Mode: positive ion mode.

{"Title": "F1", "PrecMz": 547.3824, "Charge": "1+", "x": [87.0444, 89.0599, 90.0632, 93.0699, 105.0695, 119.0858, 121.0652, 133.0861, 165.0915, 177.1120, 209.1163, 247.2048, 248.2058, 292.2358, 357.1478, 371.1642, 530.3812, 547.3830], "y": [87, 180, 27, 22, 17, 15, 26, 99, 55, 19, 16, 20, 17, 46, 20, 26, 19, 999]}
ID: Fragments with one fitting formula: 121.0652 C8H9O+, 119.0858 C9H11+, 105.0695 C8H9+, 93.0699 C7H9+, 89.0599 C4H9O2+, 87.0444 C4H7O2+. RT 10.6 min.

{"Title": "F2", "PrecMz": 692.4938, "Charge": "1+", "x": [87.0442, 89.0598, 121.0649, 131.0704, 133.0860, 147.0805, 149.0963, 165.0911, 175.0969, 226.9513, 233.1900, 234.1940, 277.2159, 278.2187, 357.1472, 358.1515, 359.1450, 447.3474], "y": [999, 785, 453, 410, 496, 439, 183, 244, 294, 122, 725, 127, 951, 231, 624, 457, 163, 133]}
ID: Fragments with one fitting formula: 89.0598 C4H9O2+, 87.0442 C4H7O2+. RT 10.6 min.

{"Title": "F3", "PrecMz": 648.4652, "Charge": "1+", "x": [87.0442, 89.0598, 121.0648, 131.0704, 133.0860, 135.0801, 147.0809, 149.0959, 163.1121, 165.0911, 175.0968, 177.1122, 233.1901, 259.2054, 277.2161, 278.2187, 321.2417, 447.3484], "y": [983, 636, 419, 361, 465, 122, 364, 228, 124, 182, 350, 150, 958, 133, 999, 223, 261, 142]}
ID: Fragments with one fitting formula: 163.1121 C11H15O+, 89.0598 C4H9O2+, 87.0442 C4H7O2+. RT 10.7 min.

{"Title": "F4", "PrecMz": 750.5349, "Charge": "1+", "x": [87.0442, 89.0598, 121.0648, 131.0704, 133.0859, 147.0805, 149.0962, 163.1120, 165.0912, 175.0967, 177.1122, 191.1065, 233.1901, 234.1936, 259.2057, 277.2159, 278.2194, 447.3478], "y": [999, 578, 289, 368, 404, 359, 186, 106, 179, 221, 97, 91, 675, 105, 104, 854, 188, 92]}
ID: Fragments with one fitting formula: 89.0598 C4H9O2+, 87.0442 C4H7O2+. RT 10.7 min.

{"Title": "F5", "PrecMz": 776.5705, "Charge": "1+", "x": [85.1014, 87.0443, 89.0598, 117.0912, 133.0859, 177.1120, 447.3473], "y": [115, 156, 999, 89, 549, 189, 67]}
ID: Fragments with one fitting formula: 117.0912 C6H13O2+, 89.0598 C4H9O2+, 87.0443 C4H7O2+, 85.1014 C6H13+. RT 10.8 min.

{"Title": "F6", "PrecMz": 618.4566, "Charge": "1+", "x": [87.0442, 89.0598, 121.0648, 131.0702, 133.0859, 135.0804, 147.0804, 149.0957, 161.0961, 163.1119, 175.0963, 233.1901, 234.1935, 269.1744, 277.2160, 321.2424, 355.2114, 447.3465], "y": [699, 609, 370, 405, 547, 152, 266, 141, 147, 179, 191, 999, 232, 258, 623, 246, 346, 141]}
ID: Fragments with one fitting formula: 89.0598 C4H9O2+, 87.0442 C4H7O2+. RT 10.8 min.

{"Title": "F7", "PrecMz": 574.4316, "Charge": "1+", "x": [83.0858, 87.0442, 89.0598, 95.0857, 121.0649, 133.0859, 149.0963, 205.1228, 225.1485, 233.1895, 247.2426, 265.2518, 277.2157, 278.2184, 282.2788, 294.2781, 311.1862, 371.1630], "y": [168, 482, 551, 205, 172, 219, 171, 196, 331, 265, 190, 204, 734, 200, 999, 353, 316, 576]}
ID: Fragments with one fitting formula: 95.0857 C7H11+, 89.0598 C4H9O2+, 87.0442 C4H7O2+, 83.0858 C6H11+. RT 10.9 min.

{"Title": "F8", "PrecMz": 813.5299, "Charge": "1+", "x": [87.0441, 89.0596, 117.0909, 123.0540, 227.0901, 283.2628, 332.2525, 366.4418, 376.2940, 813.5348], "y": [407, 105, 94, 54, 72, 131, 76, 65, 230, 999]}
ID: Fragments with one fitting formula: 89.0596 C4H9O2+, 87.0441 C4H7O2+. RT 10.9 min.

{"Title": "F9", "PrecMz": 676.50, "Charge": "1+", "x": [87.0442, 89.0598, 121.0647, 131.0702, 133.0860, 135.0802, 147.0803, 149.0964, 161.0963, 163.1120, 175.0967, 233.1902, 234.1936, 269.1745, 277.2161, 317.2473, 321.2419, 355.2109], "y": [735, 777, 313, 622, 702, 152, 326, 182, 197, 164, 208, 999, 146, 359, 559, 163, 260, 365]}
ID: Fragments with one fitting formula: 149.0964 C10H13O+, 89.0598 C4H9O2+, 87.0442 C4H7O2+. RT 11.0 min.

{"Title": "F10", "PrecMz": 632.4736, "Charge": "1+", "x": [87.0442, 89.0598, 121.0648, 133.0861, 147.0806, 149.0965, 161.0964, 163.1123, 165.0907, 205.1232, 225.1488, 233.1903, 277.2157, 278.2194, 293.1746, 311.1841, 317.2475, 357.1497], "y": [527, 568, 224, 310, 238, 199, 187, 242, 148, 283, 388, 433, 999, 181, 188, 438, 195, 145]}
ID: Fragments with one fitting formula: 163.1123 C11H15O+, 149.0965 C10H13O+, 89.0598 C4H9O2+, 87.0442 C4H7O2+. RT 11.0 min.

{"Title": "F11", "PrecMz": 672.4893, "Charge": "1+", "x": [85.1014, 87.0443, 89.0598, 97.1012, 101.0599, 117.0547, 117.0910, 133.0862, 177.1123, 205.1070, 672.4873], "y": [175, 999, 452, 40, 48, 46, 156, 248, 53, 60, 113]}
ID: Fragments with one fitting formula: 133.0862 C6H13O3+, 89.0598 C4H9O2+, 87.0443 C4H7O2+, 85.1014 C6H13+. RT 11.0 min.

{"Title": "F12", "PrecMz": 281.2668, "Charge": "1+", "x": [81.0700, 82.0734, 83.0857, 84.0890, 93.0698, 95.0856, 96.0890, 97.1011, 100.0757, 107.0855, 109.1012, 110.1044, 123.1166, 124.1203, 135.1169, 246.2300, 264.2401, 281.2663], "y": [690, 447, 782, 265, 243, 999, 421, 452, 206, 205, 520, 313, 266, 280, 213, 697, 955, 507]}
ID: Tentatively the lipid FA 18:2 amide (C18H33NO, [M+H]+). What was isolated is the M+1 isotope of that ion. RT 11.1 min.

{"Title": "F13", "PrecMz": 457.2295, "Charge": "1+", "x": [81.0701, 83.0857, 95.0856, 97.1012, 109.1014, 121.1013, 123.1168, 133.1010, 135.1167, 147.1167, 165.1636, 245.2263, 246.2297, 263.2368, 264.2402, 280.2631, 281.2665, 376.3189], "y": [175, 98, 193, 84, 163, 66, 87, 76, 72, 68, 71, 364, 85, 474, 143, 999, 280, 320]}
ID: Fragments with one fitting formula: 165.1636 C12H21+, 147.1167 C11H15+, 135.1167 C10H15+, 133.1010 C10H13+, 123.1168 C9H15+, 121.1013 C9H13+, 109.1014 C8H13+, 97.1012 C7H13+, 95.0856 C7H11+, 83.0857 C6H11+, 81.0701 C6H9+. RT 11.2 min.

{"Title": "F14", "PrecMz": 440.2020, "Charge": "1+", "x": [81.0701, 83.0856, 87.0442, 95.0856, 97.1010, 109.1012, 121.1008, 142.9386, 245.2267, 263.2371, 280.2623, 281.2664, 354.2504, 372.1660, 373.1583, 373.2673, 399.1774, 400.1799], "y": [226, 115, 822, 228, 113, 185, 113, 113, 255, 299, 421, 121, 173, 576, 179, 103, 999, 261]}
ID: Fragments with one fitting formula: 121.1008 C9H13+, 109.1012 C8H13+, 97.1010 C7H13+, 95.0856 C7H11+, 87.0442 C4H7O2+, 83.0856 C6H11+, 81.0701 C6H9+. RT 11.2 min.

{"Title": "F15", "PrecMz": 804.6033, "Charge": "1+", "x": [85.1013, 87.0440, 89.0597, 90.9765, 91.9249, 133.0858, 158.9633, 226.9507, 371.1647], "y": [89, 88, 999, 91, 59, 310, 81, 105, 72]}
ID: Fragments with one fitting formula: 89.0597 C4H9O2+, 87.0440 C4H7O2+, 85.1013 C6H13+. RT 11.2 min.

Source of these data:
Source given for the study: environmental samples
MS platform: Q Exactive
Preparation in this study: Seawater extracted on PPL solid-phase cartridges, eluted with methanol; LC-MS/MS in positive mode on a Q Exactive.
Material: seawater dissolved organic matter
Method: positive mode
Extract: PPL solid-phase extraction
Study: Marine DOM Hawaii K-Bay Survey
MassIVE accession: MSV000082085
